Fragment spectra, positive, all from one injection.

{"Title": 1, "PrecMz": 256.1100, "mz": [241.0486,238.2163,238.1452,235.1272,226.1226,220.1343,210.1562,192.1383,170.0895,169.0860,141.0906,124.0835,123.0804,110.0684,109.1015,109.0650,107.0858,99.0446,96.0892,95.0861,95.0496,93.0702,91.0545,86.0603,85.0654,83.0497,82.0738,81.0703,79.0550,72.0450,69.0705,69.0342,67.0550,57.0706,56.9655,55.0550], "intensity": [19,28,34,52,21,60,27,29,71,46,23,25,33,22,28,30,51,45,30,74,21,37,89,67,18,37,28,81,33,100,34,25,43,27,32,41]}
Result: Neutral losses: HCl to 220.1343. Low-mass fragments fit 109.1015 C8H13+, 107.0858 C8H11+, 99.0446 C5H7O2+, 95.0861 C7H11+, 93.0702 C7H9+, 91.0545 C7H7+, 86.0603 C4H8NO+, 85.0654 C5H9O+, 81.0703 C6H9+, 79.0550 C6H7+, 72.0450 C3H6NO+, 69.0705 C5H9+, 69.0342 C4H5O+, 67.0550 C5H7+, 57.0706 C4H9+, 55.0550 C4H7+. Candidate ion formulas, none certain: C13H19ClNO2+ (score 0.30, explains 76%). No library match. It comes off at 3.9 min.

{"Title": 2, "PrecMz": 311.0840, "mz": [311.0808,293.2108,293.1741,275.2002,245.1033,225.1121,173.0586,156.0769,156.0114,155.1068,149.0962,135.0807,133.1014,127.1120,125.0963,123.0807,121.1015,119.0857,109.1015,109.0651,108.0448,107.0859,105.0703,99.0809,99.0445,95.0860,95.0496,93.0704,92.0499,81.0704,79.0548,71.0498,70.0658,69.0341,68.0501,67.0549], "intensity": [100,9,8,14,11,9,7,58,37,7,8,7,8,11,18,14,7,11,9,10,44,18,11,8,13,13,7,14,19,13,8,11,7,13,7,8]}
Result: [M+H]+ of C12H14N4O4S; probably Sulfadimethoxine, COc1cc(NS(=O)(=O)c2ccc(N)cc2)nc(OC)n1 or a near isomer. It comes off at 3.9 min.
Fragment ions: 67.0549 = C5H7+; 68.0501 = C4H6N+; 69.0341 = C4H5O+; 70.0658 = C4H8N+; 71.0498 = C4H7O+; 79.0548 = C6H7+; 81.0704 = C6H9+; 92.0499 = C6H6N+; 93.0704 = C7H9+; 95.0496 = C6H7O+; 95.0860 = C7H11+; 99.0445 = C5H7O2+; 99.0809 = C6H11O+; 105.0703 = C8H9+; 107.0859 = C8H11+; 108.0448 = C6H6NO+; 109.0651 = C7H9O+; 109.1015 = C8H13+; 119.0857 = C9H11+ (loss of C3H4N4O4S); 121.1015 = C9H13+ (loss of C3H2N4O4S); 123.0807 = C8H11O+ (loss of C4H4N4O3S); 125.0963 = C8H13O+ (loss of C4H2N4O3S); 133.1014 = C10H13+ (loss of C2H2N4O4S); 135.0807 = C9H11O+ (loss of C3H4N4O3S); 149.0962 = C10H13O+ (loss of C2H2N4O3S); 155.1068 = C9H15O2+ (loss of C3N4O2S); 156.0114 = C6H6NO2S+ (loss of C6H9N3O2); 156.0769 = C6H10N3O2+ (loss of C6H5NO2S); 173.0586 = C9H7N3O+•; 225.1121 = C10H15N3O3+•; 245.1033 = C12H13N4O2+ (loss of H2O2S); 311.0808 = precursor
Possible structures for C12H14N4O4S [M+H]+ (probability): Sulfadimethoxine, COc1cc(NS(=O)(=O)c2ccc(N)cc2)nc(OC)n1 (0.34); Sulfadoxine, COc1ncnc(NS(=O)(=O)c2ccc(N)cc2)c1OC (0.11); sulphamoprine, COc1cc(OC)nc(NS(=O)(=O)c2ccc(N)cc2)n1 (0.04); not listed (0.51)

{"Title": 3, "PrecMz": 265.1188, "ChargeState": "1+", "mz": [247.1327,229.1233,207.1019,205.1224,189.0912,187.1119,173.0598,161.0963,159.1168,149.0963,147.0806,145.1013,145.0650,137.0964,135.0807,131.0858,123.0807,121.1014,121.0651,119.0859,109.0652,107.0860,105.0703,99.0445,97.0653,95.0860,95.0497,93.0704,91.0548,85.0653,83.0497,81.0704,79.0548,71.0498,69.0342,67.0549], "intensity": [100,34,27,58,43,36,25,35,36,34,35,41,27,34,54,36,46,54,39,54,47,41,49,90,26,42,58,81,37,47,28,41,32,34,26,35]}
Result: The ion is C13H17N2O4+. A better scan would help confirm this. It comes off at 3.9 min.
Fragment ions: 67.0549 = C5H7+ (loss of C8H10N2O4); 69.0342 = C4H5O+ (loss of C9H12N2O3); 71.0498 = C4H7O+ (loss of C9H10N2O3); 79.0548 = C6H7+ (loss of C7H10N2O4); 81.0704 = C6H9+ (loss of C7H8N2O4); 83.0497 = C5H7O+ (loss of C8H10N2O3); 85.0653 = C5H9O+ (loss of C8H8N2O3); 91.0548 = C7H7+ (loss of C6H10N2O4); 93.0704 = C7H9+ (loss of C6H8N2O4); 95.0497 = C6H7O+ (loss of C7H10N2O3); 95.0860 = C7H11+ (loss of C6H6N2O4); 97.0653 = C6H9O+ (loss of C7H8N2O3); 99.0445 = C5H7O2+ (loss of C8H10N2O2); 105.0703 = C8H9+ (loss of C5H8N2O4); 107.0860 = C8H11+ (loss of C5H6N2O4); 109.0652 = C7H9O+ (loss of C6H8N2O3); 119.0859 = C9H11+ (loss of C4H6N2O4); 121.0651 = C8H9O+ (loss of C5H8N2O3); 121.1014 = C9H13+ (loss of C4H4N2O4); 123.0807 = C8H11O+ (loss of C5H6N2O3); 131.0858 = C10H11+ (loss of C3H6N2O4); 135.0807 = C9H11O+ (loss of C4H6N2O3); 137.0964 = C9H13O+ (loss of C4H4N2O3); 145.0650 = C10H9O+ (loss of C3H8N2O3); 145.1013 = C11H13+ (loss of C2H4N2O4); 147.0806 = C10H11O+ (loss of C3H6N2O3); 149.0963 = C10H13O+ (loss of C3H4N2O3); 159.1168 = C12H15+ (loss of CH2N2O4); 161.0963 = C11H13O+ (loss of C2H4N2O3); 173.0598 = C11H9O2+ (loss of C2H8N2O2); 189.0912 = C12H13O2+ (loss of CH4N2O2); 207.1019 = C12H15O3+ (loss of CH2N2O)

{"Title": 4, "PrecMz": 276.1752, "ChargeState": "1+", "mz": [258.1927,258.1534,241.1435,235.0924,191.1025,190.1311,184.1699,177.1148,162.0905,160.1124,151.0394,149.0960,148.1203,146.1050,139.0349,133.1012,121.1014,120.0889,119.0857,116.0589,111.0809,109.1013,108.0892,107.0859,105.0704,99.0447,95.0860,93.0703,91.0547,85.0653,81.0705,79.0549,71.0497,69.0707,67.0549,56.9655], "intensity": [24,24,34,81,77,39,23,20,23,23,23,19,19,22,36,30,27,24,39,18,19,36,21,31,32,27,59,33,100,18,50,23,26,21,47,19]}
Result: Ion formula probably C20H22N+. A better scan would help confirm this. It comes off at 3.9 min.

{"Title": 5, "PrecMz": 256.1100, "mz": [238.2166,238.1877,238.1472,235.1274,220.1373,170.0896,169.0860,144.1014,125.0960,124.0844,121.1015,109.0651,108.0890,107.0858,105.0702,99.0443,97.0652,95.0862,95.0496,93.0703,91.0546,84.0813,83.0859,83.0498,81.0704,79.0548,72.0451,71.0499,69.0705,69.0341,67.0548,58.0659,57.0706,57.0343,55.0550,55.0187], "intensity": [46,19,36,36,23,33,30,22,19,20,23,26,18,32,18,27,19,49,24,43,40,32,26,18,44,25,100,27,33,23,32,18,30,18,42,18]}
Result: Low-mass fragments fit 121.1015 C9H13+, 107.0858 C8H11+, 105.0702 C8H9+, 95.0862 C7H11+, 93.0703 C7H9+, 91.0546 C7H7+, 84.0813 C5H10N+, 83.0859 C6H11+, 83.0498 C5H7O+, 81.0704 C6H9+, 79.0548 C6H7+, 72.0451 C3H6NO+, 71.0499 C4H7O+, 69.0705 C5H9+, 69.0341 C4H5O+, 67.0548 C5H7+, 58.0659 C3H8N+, 57.0706 C4H9+, 57.0343 C3H5O+, 55.0550 C4H7+, 55.0187 C3H3O+. No confident formula. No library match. It comes off at 3.9 min.

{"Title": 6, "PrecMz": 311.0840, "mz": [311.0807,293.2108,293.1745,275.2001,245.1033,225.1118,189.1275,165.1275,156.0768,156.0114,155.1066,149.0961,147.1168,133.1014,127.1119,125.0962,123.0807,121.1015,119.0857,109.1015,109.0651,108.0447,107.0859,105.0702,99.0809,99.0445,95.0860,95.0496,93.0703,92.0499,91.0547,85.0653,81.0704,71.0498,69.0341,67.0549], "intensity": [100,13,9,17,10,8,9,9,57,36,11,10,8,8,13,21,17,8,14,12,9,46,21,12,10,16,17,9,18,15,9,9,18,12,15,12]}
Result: Tentatively Sulfadimethoxine, COc1cc(NS(=O)(=O)c2ccc(N)cc2)nc(OC)n1 or a related isomer (C12H14N4O4S, [M+H]+). It comes off at 3.9 min.
Fragment ions: 67.0549 = C5H7+; 69.0341 = C4H5O+; 71.0498 = C4H7O+; 81.0704 = C6H9+; 85.0653 = C5H9O+; 91.0547 = C7H7+; 92.0499 = C6H6N+; 93.0703 = C7H9+; 95.0496 = C6H7O+; 95.0860 = C7H11+; 99.0445 = C5H7O2+; 99.0809 = C6H11O+; 105.0702 = C8H9+; 107.0859 = C8H11+; 108.0447 = C6H6NO+; 109.0651 = C7H9O+; 109.1015 = C8H13+; 119.0857 = C9H11+ (loss of C3H4N4O4S); 121.1015 = C9H13+ (loss of C3H2N4O4S); 123.0807 = C8H11O+ (loss of C4H4N4O3S); 125.0962 = C8H13O+ (loss of C4H2N4O3S); 133.1014 = C10H13+ (loss of C2H2N4O4S); 149.0961 = C10H13O+ (loss of C2H2N4O3S); 155.1066 = C9H15O2+ (loss of C3N4O2S); 156.0114 = C6H6NO2S+ (loss of C6H9N3O2); 156.0768 = C6H10N3O2+ (loss of C6H5NO2S); 189.1275 = C11H15N3+•; 225.1118 = C10H15N3O3+•; 245.1033 = C12H13N4O2+ (loss of H2O2S); 311.0807 = precursor
Possible structures for C12H14N4O4S [M+H]+ (probability): Sulfadimethoxine, COc1cc(NS(=O)(=O)c2ccc(N)cc2)nc(OC)n1 (0.45); Sulfadoxine, COc1ncnc(NS(=O)(=O)c2ccc(N)cc2)c1OC (0.09); not listed (0.46)

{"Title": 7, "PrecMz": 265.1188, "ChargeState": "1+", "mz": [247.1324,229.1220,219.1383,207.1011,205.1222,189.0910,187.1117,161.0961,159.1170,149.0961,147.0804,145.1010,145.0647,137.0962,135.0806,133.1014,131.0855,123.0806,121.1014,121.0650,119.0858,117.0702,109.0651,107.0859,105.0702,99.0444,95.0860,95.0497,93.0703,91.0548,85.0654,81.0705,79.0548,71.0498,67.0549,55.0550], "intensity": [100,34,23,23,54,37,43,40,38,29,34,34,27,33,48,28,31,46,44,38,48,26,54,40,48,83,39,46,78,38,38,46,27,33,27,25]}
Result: The ion is C13H17N2O4+. A better scan would help confirm this. It comes off at 4.0 min.
Fragment ions: 55.0550 = C4H7+; 67.0549 = C5H7+ (loss of C8H10N2O4); 71.0498 = C4H7O+ (loss of C9H10N2O3); 79.0548 = C6H7+ (loss of C7H10N2O4); 81.0705 = C6H9+ (loss of C7H8N2O4); 85.0654 = C5H9O+ (loss of C8H8N2O3); 91.0548 = C7H7+ (loss of C6H10N2O4); 93.0703 = C7H9+ (loss of C6H8N2O4); 95.0497 = C6H7O+ (loss of C7H10N2O3); 95.0860 = C7H11+ (loss of C6H6N2O4); 99.0444 = C5H7O2+ (loss of C8H10N2O2); 105.0702 = C8H9+ (loss of C5H8N2O4); 107.0859 = C8H11+ (loss of C5H6N2O4); 109.0651 = C7H9O+ (loss of C6H8N2O3); 117.0702 = C9H9+ (loss of C4H8N2O4); 119.0858 = C9H11+ (loss of C4H6N2O4); 121.0650 = C8H9O+ (loss of C5H8N2O3); 121.1014 = C9H13+ (loss of C4H4N2O4); 123.0806 = C8H11O+ (loss of C5H6N2O3); 131.0855 = C10H11+ (loss of C3H6N2O4); 133.1014 = C10H13+ (loss of C3H4N2O4); 135.0806 = C9H11O+ (loss of C4H6N2O3); 137.0962 = C9H13O+ (loss of C4H4N2O3); 145.0647 = C10H9O+ (loss of C3H8N2O3); 145.1010 = C11H13+ (loss of C2H4N2O4); 147.0804 = C10H11O+ (loss of C3H6N2O3); 149.0961 = C10H13O+ (loss of C3H4N2O3); 159.1170 = C12H15+ (loss of CH2N2O4); 161.0961 = C11H13O+ (loss of C2H4N2O3); 189.0910 = C12H13O2+ (loss of CH4N2O2); 207.1011 = C12H15O3+ (loss of CH2N2O)

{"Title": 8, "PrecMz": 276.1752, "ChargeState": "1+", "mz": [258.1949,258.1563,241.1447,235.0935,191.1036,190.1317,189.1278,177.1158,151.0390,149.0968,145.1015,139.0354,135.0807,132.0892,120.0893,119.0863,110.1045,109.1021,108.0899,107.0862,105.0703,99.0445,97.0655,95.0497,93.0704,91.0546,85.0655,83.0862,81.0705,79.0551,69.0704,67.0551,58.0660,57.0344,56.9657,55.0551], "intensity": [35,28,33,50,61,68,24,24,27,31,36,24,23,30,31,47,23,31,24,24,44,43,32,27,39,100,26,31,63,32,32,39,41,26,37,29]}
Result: Ion formula probably C20H22N+. A better scan would help confirm this. It comes off at 4.0 min.

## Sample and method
Source given for the study: chemicals
Acquired on: Q Exactive Plus
Study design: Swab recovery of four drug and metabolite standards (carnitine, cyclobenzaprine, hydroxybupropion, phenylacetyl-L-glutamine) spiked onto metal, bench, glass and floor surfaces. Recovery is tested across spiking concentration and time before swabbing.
Sample metadata: setting: Bench surface; time: 10080 min; material: carnitine; dose: 1 uM
Title: Swabbing Project Massive Documents data
Accession: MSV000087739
